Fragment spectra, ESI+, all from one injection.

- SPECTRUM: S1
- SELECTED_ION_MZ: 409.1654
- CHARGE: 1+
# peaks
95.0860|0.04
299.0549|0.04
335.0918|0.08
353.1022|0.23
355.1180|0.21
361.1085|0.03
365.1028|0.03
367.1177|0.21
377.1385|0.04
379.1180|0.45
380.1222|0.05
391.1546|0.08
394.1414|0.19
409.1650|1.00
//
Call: Fragments with one fitting formula: 95.0860 C7H11+. No formula scored well. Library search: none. RT 7.0 min.

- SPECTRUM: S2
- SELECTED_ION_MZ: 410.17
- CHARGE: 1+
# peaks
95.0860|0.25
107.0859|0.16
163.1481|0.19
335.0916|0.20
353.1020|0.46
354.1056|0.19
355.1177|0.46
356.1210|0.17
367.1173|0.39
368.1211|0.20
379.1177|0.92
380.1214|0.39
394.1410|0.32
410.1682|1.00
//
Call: Fragments with one fitting formula: 163.1481 C12H19+, 107.0859 C8H11+, 95.0860 C7H11+. No formula scored well. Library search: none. RT 7.0 min.

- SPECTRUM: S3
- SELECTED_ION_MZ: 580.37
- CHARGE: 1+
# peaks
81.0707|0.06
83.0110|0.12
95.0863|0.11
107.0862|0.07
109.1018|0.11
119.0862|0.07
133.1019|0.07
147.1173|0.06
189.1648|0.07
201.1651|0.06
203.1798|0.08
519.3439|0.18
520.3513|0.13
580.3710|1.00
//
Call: Fragments with one fitting formula: 119.0862 C9H11+, 109.1018 C8H13+, 107.0862 C8H11+. No formula scored well. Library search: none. RT 7.0 min.

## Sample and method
Species: Euphorbiaceae
Acquired on: Q-Exactive Plus
Preparation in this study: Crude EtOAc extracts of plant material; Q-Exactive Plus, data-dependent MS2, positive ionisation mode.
Setting: New Caledonia
Method: Q-Exactive Plus, ddMS2, positive mode
Material: plant crude extract
Extract: ethyl acetate
Data set: New Caledonian Euphorbiaceae part1
MassIVE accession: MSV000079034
